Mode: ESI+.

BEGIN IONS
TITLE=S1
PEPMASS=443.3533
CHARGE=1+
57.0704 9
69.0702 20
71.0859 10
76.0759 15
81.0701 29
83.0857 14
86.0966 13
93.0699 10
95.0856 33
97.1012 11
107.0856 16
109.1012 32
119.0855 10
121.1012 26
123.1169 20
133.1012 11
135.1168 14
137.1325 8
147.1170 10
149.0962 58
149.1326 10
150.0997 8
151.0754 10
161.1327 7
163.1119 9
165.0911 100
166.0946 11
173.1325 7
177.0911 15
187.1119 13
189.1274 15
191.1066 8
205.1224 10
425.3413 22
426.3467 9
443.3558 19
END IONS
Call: Losses from the precursor: H2O to 425.3413. Fragments with one fitting formula: 123.1169 C9H15+, 109.1012 C8H13+, 107.0856 C8H11+, 95.0856 C7H11+, 83.0857 C6H11+, 81.0701 C6H9+, 76.0759 C3H10NO+, 69.0702 C5H9+. RT = 328 s

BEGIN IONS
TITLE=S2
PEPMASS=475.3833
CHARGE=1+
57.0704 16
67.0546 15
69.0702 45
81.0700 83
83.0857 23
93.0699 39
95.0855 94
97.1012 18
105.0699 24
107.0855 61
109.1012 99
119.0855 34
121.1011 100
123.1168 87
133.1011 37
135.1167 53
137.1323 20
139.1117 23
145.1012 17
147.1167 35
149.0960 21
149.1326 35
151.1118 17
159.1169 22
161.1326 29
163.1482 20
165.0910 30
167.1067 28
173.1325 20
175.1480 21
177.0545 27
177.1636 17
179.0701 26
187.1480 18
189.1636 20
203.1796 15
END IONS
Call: Fragments with one fitting formula: 135.1167 C10H15+, 123.1168 C9H15+, 109.1012 C8H13+, 107.0855 C8H11+, 95.0855 C7H11+, 93.0699 C7H9+, 81.0700 C6H9+, 69.0702 C5H9+. RT = 332 s

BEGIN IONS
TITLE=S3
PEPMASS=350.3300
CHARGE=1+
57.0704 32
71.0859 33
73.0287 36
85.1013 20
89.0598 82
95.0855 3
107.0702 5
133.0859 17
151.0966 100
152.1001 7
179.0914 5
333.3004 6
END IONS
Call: Fragments with one fitting formula: 107.0702 C4H11O3+, 89.0598 C4H9O2+, 85.1013 C6H13+, 73.0287 C3H5O2+, 71.0859 C5H11+, 57.0704 C4H9+. RT = 333 s

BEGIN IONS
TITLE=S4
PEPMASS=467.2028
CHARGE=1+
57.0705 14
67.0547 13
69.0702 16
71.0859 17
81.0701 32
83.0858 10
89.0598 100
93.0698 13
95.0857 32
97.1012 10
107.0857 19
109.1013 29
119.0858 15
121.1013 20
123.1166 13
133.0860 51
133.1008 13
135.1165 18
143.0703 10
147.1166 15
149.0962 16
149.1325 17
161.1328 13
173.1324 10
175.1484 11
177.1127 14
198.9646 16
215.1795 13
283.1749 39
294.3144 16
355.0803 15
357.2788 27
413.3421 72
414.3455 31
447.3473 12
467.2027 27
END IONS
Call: Tentative composition C25H32NaO7+. Another ion of the same compound would help confirm this. RT = 326 s

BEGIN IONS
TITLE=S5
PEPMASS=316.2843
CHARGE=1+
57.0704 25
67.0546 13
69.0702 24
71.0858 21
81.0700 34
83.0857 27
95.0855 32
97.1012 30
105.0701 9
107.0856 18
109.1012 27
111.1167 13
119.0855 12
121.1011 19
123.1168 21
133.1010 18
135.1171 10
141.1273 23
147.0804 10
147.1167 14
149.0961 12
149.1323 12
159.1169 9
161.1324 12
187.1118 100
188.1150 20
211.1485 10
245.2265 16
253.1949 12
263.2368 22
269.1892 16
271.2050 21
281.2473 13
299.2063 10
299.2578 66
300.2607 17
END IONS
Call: Losses from the precursor: NH3 to 299.2578, H2O + NH3 to 281.2473. Assigned ions: 299.2578 C18H35O3+, 97.1012 C7H13+, 95.0855 C7H11+, 81.0700 C6H9+. Likely formula C18H34O3 ([M+NH4]+, ion C18H38NO3+). RT = 328 s.
Ranked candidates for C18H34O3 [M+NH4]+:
10-Oxooctadecanoic acid, CCCCCCCCC(=O)CCCCCCCCC(=O)O (0.08)
13-oxo-octadecanoic acid, CCCCCC(=O)CCCCCCCCCCCC(=O)O (0.05)
9-Oxooctadecanoic acid, CCCCCCCCCC(=O)CCCCCCCC(=O)O (0.04)
8-oxo-octadecanoic acid, CCCCCCCCCCC(=O)CCCCCCC(=O)O (0.04)
6-keto stearic acid, CCCCCCCCCCCCC(=O)CCCCC(=O)O (0.03)
other (0.76)

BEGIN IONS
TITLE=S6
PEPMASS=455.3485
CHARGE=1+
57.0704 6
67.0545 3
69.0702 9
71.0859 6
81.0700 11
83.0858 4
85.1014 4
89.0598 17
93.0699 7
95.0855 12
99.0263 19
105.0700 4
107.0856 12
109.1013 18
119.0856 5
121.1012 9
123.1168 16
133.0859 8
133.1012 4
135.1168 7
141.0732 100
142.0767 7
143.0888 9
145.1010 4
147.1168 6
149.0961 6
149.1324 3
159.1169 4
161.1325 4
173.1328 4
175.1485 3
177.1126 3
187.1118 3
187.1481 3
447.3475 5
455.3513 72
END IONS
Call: Fragments with one fitting formula: 135.1168 C10H15+, 123.1168 C9H15+, 109.1013 C8H13+, 107.0856 C8H11+, 95.0855 C7H11+, 89.0598 C4H9O2+, 81.0700 C6H9+, 69.0702 C5H9+. RT = 337 s

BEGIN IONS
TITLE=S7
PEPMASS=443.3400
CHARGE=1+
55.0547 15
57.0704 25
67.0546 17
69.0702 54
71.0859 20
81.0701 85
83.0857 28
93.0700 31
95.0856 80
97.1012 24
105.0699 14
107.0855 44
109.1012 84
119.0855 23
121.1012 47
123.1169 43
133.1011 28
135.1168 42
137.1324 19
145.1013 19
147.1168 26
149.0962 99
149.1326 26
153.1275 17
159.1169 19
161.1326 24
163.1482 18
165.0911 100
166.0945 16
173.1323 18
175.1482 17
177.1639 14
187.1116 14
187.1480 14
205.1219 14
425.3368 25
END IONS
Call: Fragments with one fitting formula: 135.1168 C10H15+, 123.1169 C9H15+, 109.1012 C8H13+, 107.0855 C8H11+, 95.0856 C7H11+, 93.0700 C7H9+, 81.0701 C6H9+, 69.0702 C5H9+. RT = 338 s

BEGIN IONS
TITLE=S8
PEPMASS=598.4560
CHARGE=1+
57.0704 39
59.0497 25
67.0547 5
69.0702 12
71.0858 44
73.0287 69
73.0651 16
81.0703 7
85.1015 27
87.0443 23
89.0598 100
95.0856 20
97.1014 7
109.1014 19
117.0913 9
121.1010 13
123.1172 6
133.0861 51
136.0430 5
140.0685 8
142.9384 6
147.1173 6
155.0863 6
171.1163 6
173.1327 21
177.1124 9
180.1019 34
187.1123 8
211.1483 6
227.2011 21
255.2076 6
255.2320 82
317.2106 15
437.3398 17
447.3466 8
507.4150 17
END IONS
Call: Tentative composition C30H64NO10+. This scan alone may not settle the call. RT = 336 s

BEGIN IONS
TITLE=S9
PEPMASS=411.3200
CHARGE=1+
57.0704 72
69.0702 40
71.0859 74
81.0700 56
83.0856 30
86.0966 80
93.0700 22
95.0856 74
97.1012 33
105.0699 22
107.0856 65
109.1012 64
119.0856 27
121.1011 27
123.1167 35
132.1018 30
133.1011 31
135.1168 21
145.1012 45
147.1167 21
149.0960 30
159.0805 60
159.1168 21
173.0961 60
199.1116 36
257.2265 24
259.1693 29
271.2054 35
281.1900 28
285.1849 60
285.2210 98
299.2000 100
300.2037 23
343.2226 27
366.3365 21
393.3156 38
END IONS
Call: Fragments with one fitting formula: 145.1012 C11H13+, 109.1012 C8H13+, 107.0856 C8H11+, 95.0856 C7H11+, 86.0966 C5H12N+, 81.0700 C6H9+, 71.0859 C5H11+, 57.0704 C4H9+. Ranked ion formulas (unconfirmed): C23H43N2O4+ (80% of fragment height). RT = 327 s

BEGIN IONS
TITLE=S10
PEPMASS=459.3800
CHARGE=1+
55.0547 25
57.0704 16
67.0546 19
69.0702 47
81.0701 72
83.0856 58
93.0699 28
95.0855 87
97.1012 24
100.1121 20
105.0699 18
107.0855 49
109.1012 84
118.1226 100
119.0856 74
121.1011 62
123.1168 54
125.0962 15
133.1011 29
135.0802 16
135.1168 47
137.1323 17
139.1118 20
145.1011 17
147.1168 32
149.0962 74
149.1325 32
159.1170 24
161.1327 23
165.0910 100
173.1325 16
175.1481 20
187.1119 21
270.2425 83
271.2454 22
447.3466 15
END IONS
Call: Tentative composition C30H51O3+. Another ion of the same compound would help confirm this. RT = 331 s

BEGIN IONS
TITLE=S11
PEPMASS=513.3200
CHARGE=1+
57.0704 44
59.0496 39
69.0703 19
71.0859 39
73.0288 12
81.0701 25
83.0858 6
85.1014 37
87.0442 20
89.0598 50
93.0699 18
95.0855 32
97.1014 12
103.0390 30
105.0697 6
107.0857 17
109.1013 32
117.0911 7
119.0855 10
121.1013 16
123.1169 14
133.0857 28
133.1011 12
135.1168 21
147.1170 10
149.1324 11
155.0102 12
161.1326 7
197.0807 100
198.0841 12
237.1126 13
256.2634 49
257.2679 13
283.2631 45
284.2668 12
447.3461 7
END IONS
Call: Fragments with one fitting formula: 109.1013 C8H13+, 103.0390 C4H7O3+, 95.0855 C7H11+, 89.0598 C4H9O2+, 85.1014 C6H13+, 71.0859 C5H11+, 59.0496 C3H7O+, 57.0704 C4H9+. RT = 339 s

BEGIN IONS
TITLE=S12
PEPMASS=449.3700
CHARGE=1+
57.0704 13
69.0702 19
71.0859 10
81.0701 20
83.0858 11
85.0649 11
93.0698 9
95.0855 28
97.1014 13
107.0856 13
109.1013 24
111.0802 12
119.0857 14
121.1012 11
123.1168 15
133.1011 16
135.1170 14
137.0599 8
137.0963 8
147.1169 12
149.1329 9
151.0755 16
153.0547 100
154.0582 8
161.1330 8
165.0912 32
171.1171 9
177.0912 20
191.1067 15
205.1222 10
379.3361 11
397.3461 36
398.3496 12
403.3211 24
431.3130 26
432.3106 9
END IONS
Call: Fragments with one fitting formula: 135.1170 C10H15+, 133.1011 C10H13+, 123.1168 C9H15+, 119.0857 C9H11+, 109.1013 C8H13+, 95.0855 C7H11+, 81.0701 C6H9+, 69.0702 C5H9+. RT = 339 s

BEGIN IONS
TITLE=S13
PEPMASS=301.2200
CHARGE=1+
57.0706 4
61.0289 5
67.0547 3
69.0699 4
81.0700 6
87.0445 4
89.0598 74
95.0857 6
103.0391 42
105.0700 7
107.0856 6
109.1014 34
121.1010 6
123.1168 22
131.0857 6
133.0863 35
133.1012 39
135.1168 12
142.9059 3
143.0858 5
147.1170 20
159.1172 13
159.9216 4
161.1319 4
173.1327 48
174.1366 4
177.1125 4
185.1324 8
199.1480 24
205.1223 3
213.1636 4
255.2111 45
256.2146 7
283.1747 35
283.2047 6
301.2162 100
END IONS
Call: Fragments with one fitting formula: 123.1168 C9H15+, 109.1014 C8H13+, 95.0857 C7H11+, 89.0598 C4H9O2+, 81.0700 C6H9+, 69.0699 C5H9+, 61.0289 C2H5O2+, 57.0706 C4H9+. RT = 346 s

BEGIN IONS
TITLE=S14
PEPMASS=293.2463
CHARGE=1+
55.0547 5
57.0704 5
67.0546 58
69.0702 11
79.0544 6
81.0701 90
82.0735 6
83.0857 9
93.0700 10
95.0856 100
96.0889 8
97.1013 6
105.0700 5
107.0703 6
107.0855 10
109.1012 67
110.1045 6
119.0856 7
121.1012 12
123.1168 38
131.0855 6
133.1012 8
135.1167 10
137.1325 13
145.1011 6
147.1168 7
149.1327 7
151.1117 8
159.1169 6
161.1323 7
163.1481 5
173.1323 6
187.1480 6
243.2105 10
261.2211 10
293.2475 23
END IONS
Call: Losses from the precursor: CH4O to 261.2211. Peaks explained: 109.1012 C8H13+, 95.0856 C7H11+, 81.0701 C6H9+, 67.0546 C5H7+. Tentatively the lipid FA 18:3 methyl ester (C19H32O2, [M+H]+). RT = 328 s

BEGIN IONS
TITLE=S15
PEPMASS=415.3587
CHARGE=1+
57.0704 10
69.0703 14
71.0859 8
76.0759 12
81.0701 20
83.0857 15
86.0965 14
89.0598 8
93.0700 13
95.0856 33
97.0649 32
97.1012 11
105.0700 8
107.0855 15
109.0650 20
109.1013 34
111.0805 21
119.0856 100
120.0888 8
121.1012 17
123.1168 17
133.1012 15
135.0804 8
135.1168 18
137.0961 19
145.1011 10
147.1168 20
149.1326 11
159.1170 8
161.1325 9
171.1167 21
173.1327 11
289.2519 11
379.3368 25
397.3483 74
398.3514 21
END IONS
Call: Losses from the precursor: H2O to 397.3483, 2 H2O to 379.3368. Fragments with one fitting formula: 171.1167 C13H15+, 147.1168 C11H15+, 135.1168 C10H15+, 119.0856 C9H11+, 109.1013 C8H13+, 109.0650 C7H9O+, 95.0856 C7H11+, 81.0701 C6H9+. RT = 334 s

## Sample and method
Organism or sample type: Rattus norvegicus
MS platform: Q Exactive
Preparation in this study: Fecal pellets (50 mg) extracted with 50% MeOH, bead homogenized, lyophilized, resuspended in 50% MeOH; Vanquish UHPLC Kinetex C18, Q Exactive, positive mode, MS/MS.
Sample metadata: material: feces
Data set: ONR RatStudy
Keywords: Sleep Deprivation
